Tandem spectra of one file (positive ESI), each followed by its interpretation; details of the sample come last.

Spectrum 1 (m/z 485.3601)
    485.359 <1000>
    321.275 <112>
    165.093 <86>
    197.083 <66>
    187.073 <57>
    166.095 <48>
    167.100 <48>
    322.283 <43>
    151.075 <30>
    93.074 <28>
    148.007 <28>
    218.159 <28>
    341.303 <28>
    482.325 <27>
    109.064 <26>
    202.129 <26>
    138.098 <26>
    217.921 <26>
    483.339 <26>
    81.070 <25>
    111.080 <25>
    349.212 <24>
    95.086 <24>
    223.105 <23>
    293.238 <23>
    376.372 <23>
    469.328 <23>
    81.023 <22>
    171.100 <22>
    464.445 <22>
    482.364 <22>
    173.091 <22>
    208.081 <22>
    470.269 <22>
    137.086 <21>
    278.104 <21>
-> Tentative composition C29H50NaO4+. Another ion of the same compound would help confirm this. tR 332 s.

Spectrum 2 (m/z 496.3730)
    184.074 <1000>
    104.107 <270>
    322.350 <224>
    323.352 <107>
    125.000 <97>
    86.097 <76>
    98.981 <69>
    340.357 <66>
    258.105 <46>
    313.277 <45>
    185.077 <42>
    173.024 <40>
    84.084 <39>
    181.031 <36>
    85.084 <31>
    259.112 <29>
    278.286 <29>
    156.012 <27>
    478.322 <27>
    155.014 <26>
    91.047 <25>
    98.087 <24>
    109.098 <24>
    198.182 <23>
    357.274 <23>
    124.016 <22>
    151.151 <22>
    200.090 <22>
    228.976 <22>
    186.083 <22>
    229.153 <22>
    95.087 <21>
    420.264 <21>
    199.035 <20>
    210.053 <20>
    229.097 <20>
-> Likely formula C25H54NO6P ([M+H]+, ion C25H55NO6P+). Class: Glycerophospholipids. A better scan would help confirm this. tR 316 s.
Annotated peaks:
  m/z 340.357 C22H46NO+ loss of C3H9O5P
  m/z 184.074 C5H15NO4P+
  m/z 125.000 C2H6O4P+
  m/z 104.107 C5H14NO+
  m/z 86.097 C5H12N+
Possible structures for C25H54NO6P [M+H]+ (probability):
  1-O-Hexadecyl-2-O-methyl-rac-glycero-3-phosphocholine, CCCCCCCCCCCCCCCCOCC(COP(=O)([O-])OCC[N+](C)(C)C)OC 0.21
  1-O-hexadecyl-2-C-methyl-3-phosphatidylcholine, CCCCCCCCCCCCCCCCOCC(C)(O)COP(=O)([O-])OCC[N+](C)(C)C 0.05
  none of these 0.74

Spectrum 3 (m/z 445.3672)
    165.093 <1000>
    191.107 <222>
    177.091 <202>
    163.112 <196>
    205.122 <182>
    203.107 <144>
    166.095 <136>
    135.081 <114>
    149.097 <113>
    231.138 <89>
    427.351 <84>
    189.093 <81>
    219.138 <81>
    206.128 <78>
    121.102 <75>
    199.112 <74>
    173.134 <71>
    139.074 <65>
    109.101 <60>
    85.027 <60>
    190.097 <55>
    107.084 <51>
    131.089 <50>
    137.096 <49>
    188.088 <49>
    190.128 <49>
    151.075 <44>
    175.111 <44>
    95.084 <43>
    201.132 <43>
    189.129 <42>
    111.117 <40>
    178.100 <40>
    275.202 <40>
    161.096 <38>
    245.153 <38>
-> Ion formula C29H49O3+; adduct and structure open. Class: Prenol lipids. tR 364 s.
Annotated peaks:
  m/z 231.138 C15H19O2+
  m/z 219.138 C14H19O2+
  m/z 205.122 C13H17O2+
  m/z 203.107 C13H15O2+
  m/z 199.112 C14H15O+
  m/z 191.107 C12H15O2+
  m/z 189.129 C13H17O+
  m/z 177.091 C11H13O2+
  m/z 173.134 C13H17+
  m/z 163.112 C11H15O+
  m/z 151.075 C9H11O2+
  m/z 149.097 C10H13O+
  m/z 137.096 C9H13O+
  m/z 135.081 C9H11O+
  m/z 121.102 C9H13+
  m/z 111.117 C8H15+
  m/z 109.101 C8H13+

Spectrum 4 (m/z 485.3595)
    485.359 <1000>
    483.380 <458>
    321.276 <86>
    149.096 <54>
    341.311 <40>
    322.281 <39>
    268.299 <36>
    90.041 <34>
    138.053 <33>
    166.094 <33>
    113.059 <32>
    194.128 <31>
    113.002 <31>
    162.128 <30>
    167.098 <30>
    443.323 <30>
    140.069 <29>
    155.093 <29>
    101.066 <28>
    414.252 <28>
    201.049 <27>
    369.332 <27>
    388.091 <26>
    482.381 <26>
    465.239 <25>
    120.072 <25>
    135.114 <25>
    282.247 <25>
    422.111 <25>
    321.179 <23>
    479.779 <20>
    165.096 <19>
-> Tentative composition C29H50NaO4+. Another ion of the same compound would help confirm this. tR 340 s.

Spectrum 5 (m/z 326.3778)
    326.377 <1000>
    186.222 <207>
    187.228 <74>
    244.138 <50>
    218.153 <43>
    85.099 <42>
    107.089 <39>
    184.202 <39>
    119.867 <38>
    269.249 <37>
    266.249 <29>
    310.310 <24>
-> Tentatively Didecyl-dimethylammonium, CCCCCCCCCC[N+](C)(C)CCCCCCCCCC or a related isomer (C22H48N, [M]+). tR 350 s.

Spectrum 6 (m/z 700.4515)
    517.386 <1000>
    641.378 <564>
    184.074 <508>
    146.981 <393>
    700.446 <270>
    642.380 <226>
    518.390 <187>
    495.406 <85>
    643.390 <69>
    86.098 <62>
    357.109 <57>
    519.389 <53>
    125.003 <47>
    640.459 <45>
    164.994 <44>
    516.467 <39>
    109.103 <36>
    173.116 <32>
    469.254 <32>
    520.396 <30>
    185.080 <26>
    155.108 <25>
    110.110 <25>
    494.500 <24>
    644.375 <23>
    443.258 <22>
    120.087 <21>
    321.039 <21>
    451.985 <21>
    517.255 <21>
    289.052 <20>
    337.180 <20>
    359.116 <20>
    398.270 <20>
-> Likely formula C35H68NO9P ([M+Na]+, ion C35H68NNaO9P+). tR 337 s.
Annotated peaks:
  m/z 700.446 C35H68NNaO9P+ precursor
  m/z 641.378 C32H59NaO9P+ loss of C3H9N
  m/z 640.459 C32H67NO9P+ loss of C3HNa
  m/z 517.386 C30H54NaO5+ loss of C5H14NO4P
  m/z 164.994 C2H7NaO5P+
  m/z 146.981 C2H5NaO4P+

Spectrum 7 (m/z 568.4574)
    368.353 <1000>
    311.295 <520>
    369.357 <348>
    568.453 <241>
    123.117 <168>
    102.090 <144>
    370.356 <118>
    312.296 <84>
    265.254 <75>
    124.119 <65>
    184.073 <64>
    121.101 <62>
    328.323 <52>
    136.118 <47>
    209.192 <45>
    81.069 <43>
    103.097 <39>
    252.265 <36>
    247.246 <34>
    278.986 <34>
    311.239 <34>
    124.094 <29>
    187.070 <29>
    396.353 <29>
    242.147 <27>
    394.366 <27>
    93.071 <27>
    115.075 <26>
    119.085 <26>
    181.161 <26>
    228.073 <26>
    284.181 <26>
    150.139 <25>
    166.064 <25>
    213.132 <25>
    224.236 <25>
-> Likely formula C33H61NO6 ([M+H]+, ion C33H62NO6+). tR 373 s.
Annotated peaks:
  m/z 568.453 C33H62NO6+ precursor
  m/z 368.353 C23H46NO2+
  m/z 328.323 C20H42NO2+
  m/z 311.295 C20H39O2+
  m/z 265.254 C18H33O+
  m/z 123.117 C9H15+
  m/z 121.101 C9H13+
Possible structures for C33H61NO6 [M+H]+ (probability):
  CCCCCCCCCCCCCCCCCC(=O)OCCN1C(C)(C)CC(OC(=O)CCC(=O)O)CC1(C)C (in silico) 0.22
  none of these 0.78

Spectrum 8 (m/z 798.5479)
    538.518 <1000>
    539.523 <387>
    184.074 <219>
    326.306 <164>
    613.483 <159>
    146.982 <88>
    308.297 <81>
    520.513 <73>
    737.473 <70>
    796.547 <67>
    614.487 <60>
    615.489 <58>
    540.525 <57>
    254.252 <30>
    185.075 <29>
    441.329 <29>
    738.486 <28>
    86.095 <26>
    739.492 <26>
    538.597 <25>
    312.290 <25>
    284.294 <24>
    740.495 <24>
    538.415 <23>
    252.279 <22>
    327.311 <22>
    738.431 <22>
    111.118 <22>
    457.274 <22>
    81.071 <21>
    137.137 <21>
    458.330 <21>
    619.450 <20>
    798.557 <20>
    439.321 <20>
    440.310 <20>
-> Likely formula C40H80NO12P ([M+H]+, ion C40H81NO12P+). tR 374 s.
Annotated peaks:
  m/z 798.557 C40H81NO12P+ precursor
  m/z 615.489 C39H68O3P+ loss of CH13NO9
  m/z 538.518 C34H68NO3+
  m/z 520.513 C34H66NO2+
  m/z 326.306 C20H40NO2+
  m/z 308.297 C20H38NO+
  m/z 184.074 C5H15NO4P+

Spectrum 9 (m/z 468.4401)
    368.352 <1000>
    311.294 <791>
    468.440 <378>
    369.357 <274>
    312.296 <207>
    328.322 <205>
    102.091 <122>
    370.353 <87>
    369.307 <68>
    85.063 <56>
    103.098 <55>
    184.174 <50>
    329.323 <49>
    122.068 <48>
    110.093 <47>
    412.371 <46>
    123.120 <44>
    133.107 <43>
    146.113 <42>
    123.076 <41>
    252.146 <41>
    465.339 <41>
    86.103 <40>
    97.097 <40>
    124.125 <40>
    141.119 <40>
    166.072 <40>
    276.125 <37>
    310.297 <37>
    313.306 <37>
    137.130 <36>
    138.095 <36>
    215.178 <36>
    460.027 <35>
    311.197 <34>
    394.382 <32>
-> Likely CCCCCCCCCCCCCCCCCC(=O)OCCN1C(C)(C)CC(O)CC1(C)C or a close isomer (C29H57NO3, [M+H]+). Class: Fatty Acyls. A better scan would help confirm this. tR 372 s.
Annotated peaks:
  m/z 468.440 C29H58NO3+ precursor
  m/z 368.352 C23H46NO2+ loss of C6H12O
  m/z 328.322 C20H42NO2+ loss of C9H16O
  m/z 311.294 C20H39O2+ loss of C9H19NO
  m/z 102.091 C5H12NO+
Possible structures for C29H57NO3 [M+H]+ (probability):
  CCCCCCCCCCCCCCCCCC(=O)OCCN1C(C)(C)CC(O)CC1(C)C 0.71
  none of these 0.29

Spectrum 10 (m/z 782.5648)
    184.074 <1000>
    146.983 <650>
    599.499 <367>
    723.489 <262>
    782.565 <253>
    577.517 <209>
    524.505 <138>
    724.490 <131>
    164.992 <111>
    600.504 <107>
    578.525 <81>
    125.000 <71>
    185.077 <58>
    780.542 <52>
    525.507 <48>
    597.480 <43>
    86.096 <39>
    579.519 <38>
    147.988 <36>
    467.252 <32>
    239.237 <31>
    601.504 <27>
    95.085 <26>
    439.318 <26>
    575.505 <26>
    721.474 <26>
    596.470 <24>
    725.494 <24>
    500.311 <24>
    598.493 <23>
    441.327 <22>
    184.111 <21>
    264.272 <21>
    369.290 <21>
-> Tentative composition C42H82NNaO8P+. tR 365 s.
Annotated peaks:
  m/z 782.565 C42H82NNaO8P+ precursor
  m/z 524.505 C33H66NO3+
  m/z 146.983 C2H5NaO4P+

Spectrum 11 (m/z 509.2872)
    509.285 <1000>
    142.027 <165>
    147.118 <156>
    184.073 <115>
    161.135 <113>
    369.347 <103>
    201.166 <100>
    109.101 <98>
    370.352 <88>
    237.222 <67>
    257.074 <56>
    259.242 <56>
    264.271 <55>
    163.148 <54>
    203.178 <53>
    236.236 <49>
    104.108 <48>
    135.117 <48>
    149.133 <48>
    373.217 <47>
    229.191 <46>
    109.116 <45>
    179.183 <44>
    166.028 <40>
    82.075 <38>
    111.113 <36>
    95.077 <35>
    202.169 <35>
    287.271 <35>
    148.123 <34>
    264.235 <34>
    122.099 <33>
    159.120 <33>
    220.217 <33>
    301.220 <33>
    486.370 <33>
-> By mass alone: 163.148 C12H19+, 149.133 C11H17+, 147.118 C11H15+, 135.117 C10H15+, 109.101 C8H13+, 104.108 C5H14NO+. tR 326 s.

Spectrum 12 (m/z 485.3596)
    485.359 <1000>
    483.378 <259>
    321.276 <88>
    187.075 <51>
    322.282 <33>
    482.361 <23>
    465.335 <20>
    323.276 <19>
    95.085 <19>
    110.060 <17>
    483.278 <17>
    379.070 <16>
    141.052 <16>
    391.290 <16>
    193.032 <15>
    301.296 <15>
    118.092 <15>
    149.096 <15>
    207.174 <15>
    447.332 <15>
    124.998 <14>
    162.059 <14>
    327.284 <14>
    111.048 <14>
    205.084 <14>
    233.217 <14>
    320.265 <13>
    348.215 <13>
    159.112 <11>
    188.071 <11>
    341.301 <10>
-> Tentative composition C29H50NaO4+. Another ion of the same compound would help confirm this. tR 342 s.

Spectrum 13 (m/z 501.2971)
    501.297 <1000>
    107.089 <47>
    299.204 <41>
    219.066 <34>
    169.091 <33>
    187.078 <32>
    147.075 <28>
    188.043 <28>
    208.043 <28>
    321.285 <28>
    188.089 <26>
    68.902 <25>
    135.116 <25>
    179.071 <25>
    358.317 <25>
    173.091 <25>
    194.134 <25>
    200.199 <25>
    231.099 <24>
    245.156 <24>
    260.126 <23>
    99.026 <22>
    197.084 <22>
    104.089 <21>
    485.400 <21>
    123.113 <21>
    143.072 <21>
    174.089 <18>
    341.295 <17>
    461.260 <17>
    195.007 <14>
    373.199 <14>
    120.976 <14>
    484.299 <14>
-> Tentative composition C31H42NaO4+. Another ion of the same compound would help confirm this. tR 331 s.

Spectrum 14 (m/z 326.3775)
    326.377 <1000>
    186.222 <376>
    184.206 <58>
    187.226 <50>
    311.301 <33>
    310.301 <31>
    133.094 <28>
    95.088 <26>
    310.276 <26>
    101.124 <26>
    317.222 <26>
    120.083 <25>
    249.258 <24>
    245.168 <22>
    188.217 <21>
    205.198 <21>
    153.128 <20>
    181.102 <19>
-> Likely Didecyl-dimethylammonium, CCCCCCCCCC[N+](C)(C)CCCCCCCCCC or a close isomer (C22H48N, [M]+). Class: Organonitrogen compounds. tR 344 s.
Annotated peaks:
  m/z 326.377 C22H48N+ precursor
  m/z 186.222 C12H28N+ loss of C10H20
  m/z 184.206 C12H26N+ loss of C10H22
Possible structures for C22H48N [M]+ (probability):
  Didecyl-dimethylammonium, CCCCCCCCCC[N+](C)(C)CCCCCCCCCC 0.34
  none of these 0.66

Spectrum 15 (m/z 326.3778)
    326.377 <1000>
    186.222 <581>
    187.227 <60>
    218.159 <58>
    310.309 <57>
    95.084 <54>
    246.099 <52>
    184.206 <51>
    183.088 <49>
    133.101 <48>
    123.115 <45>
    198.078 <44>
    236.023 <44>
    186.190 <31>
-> Likely Didecyl-dimethylammonium, CCCCCCCCCC[N+](C)(C)CCCCCCCCCC or a close isomer (C22H48N, [M]+). tR 348 s.
Annotated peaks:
  m/z 326.377 C22H48N+ precursor
  m/z 186.222 C12H28N+ loss of C10H20
  m/z 184.206 C12H26N+ loss of C10H22
Possible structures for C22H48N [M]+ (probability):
  Didecyl-dimethylammonium, CCCCCCCCCC[N+](C)(C)CCCCCCCCCC 0.41
  none of these 0.59

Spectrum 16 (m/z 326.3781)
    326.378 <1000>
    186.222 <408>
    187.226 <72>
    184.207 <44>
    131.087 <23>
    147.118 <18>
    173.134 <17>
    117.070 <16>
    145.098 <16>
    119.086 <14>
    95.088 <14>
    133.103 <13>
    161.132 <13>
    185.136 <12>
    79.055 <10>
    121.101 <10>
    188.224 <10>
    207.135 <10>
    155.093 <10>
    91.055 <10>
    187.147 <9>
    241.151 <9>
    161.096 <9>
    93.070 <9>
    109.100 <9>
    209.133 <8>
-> Tentatively Didecyl-dimethylammonium, CCCCCCCCCC[N+](C)(C)CCCCCCCCCC or a related isomer (C22H48N, [M]+). tR 327 s.
Annotated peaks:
  m/z 326.378 C22H48N+ precursor
  m/z 186.222 C12H28N+ loss of C10H20
  m/z 184.207 C12H26N+ loss of C10H22
Possible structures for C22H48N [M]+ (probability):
  Didecyl-dimethylammonium, CCCCCCCCCC[N+](C)(C)CCCCCCCCCC 0.58
  none of these 0.42

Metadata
Species: Mus musculus
Mass spectrometer: impact
Study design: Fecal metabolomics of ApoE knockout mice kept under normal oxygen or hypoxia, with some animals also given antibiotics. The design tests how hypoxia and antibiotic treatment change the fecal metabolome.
Genotype: ApoE knockout
Material: feces
Dataset: ApoE-Knockout Mice Hypoxia Antibiotics
Tags: Fecal, Mouse, Hypoxia
MassIVE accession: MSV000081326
